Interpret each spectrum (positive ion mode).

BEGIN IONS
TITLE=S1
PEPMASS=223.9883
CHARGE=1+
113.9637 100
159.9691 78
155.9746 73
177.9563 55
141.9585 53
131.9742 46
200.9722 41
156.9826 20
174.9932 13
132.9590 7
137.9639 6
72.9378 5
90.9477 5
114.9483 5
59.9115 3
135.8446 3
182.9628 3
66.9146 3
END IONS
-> Reads as inorganic or metal-containing ion. Confidence 0.80. Elutes at 9.4 min.

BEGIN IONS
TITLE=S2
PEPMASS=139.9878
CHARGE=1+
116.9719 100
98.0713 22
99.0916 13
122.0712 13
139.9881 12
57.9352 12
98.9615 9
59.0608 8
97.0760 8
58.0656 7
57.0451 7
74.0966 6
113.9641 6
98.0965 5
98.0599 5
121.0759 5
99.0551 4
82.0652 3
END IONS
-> Reads as nickel adduct ion (NiC4H6N2+). Confidence 0.60. Elutes at 9.4 min.

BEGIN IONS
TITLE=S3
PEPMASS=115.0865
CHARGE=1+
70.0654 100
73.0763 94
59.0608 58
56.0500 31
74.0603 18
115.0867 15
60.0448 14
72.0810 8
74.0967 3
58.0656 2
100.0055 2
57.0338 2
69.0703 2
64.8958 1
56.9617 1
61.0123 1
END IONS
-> Likely formula C5H10N2O ([M+H]+, ion C5H11N2O+). Confidence 0.74. Elutes at 9.4 min.
Peak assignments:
- m/z 56.0500 C3H6N+ (C2H5NO lost)
- m/z 59.0608 C2H7N2+ (C3H4O lost)
- m/z 60.0448 C2H6NO+ (C3H5N lost)
- m/z 70.0654 C4H8N+ (CH3NO lost)
- m/z 72.0810 C4H10N+ (HNCO lost)
- m/z 73.0763 C3H9N2+ (C2H2O lost)
- m/z 74.0603 C3H8NO+ (C2H3N lost)
- m/z 115.0867 precursor
Chance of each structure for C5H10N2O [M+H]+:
- 0.10 N-ethanimidoyl-N-methylacetamide, CC(=N)N(C)C(C)=O
- 0.90 not listed

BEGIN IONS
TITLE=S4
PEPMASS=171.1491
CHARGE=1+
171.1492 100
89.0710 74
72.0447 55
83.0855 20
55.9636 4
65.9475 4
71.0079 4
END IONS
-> Likely formula C9H18N2O ([M+H]+, ion C9H19N2O+). Confidence 0.89. Elutes at 9.6 min.
Peak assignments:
- m/z 72.0447 C3H6NO+ (C6H13N lost)
- m/z 83.0855 C6H11+ (C3H8N2O lost)
- m/z 89.0710 C3H9N2O+ (C6H10 lost)
- m/z 171.1492 precursor
Chance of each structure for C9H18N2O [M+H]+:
- 0.22 3-Cyclohexyl-1,1-dimethylurea, CN(C)C(=O)NC1CCCCC1
- 0.78 not listed

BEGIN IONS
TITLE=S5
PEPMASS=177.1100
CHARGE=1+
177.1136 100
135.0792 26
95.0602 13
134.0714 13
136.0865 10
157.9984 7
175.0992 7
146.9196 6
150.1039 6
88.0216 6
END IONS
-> Small ions: 95.0602 C5H7N2+. Elutes at 9.6 min.

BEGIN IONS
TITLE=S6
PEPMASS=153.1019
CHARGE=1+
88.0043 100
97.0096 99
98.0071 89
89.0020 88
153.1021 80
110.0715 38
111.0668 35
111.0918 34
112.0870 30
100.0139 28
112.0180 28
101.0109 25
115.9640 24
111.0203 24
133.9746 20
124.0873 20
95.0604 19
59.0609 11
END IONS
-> Precursor loses C2H2O to 111.0918. Small ions: 112.0870 C5H10N3+, 111.0918 C6H11N2+, 110.0715 C5H8N3+, 95.0604 C5H7N2+, 59.0609 C2H7N2+. Elutes at 9.6 min.

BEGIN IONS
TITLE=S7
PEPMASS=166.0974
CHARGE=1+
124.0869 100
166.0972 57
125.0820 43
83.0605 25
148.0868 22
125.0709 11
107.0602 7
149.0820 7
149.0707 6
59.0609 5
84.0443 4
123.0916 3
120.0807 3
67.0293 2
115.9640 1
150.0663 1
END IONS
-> Likely formula C8H11N3O ([M+H]+, ion C8H12N3O+). Confidence 0.89. Elutes at 9.4 min.
Peak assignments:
- m/z 59.0609 C2H7N2+
- m/z 83.0605 C4H7N2+ (C4H5NO lost)
- m/z 107.0602 C6H7N2+ (C2H5NO lost)
- m/z 124.0869 C6H10N3+ (C2H2O lost)
- m/z 125.0709 C6H9N2O+ (C2H3N lost)
- m/z 148.0868 C8H10N3+ (H2O lost)
- m/z 149.0707 C8H9N2O+ (NH3 lost)
- m/z 166.0972 precursor
Chance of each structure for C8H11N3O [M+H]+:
- 0.09 N-(2,5-dimethylpyrimidin-4-yl)acetamide, CC(=O)Nc1nc(C)ncc1C (in silico)
- 0.04 CC(=O)Nc1cnc(C)nc1C (in silico)
- 0.04 CC(=O)Nc1nc(C)cnc1C (in silico)
- 0.83 not listed

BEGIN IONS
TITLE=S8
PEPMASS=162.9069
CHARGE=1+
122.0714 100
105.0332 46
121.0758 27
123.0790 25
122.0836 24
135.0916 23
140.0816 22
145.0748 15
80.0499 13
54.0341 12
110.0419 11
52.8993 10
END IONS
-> No annotation. Elutes at 9.4 min.

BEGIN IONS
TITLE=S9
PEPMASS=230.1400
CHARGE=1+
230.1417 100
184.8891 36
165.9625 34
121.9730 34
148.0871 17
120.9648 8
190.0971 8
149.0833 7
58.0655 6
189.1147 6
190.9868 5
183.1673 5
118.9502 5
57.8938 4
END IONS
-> Small ions: 148.0871 C8H10N3+, 58.0655 C3H8N+. Elutes at 9.3 min.

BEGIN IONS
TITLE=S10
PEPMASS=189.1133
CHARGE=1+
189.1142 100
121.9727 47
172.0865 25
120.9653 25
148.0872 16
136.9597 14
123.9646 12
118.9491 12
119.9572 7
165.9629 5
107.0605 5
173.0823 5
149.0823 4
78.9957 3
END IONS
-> Reads as inorganic or metal-containing ion. Confidence 0.80. Elutes at 9.2 min.

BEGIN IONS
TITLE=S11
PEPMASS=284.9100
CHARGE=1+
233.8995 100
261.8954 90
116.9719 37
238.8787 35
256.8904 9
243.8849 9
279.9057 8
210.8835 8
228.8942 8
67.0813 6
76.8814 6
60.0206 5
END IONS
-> Reads as inorganic or metal-containing ion. Confidence 0.80. Elutes at 9.4 min.

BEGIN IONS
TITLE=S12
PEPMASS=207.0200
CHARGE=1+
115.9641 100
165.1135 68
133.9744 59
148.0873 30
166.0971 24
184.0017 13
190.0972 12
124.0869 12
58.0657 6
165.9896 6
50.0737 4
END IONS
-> No confident match or formula. Elutes at 9.5 min.

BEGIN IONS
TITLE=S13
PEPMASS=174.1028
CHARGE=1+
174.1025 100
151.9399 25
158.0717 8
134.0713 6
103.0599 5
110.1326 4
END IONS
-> Tentative composition C10H12N3+. This scan alone may not settle the call. Elutes at 9.3 min.

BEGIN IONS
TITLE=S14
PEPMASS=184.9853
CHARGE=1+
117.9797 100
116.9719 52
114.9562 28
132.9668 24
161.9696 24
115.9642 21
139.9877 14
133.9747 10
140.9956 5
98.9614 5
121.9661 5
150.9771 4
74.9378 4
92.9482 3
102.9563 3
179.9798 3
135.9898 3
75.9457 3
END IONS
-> Reads as inorganic or metal-containing ion. Confidence 0.80. Elutes at 9.6 min.

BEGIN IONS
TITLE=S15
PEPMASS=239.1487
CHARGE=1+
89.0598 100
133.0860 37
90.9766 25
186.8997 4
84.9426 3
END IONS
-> [M+H]+ of C10H22O6; best candidate, uncertain: pentaethylene glycol, OCCOCCOCCOCCOCCO. Confidence 0.67. Elutes at 9.3 min.
Peak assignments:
- m/z 89.0598 C4H9O2+
- m/z 133.0860 C6H13O3+
Chance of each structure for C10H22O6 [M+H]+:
- 0.67 pentaethylene glycol, OCCOCCOCCOCCOCCO
- 0.33 not listed

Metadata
Organism or sample type: Homo sapiens
Instrument: Q Exactive
Sample: time: 10:00 h; material: saliva; extract: 80% methanol
Project: SEED - Saliva Dataset
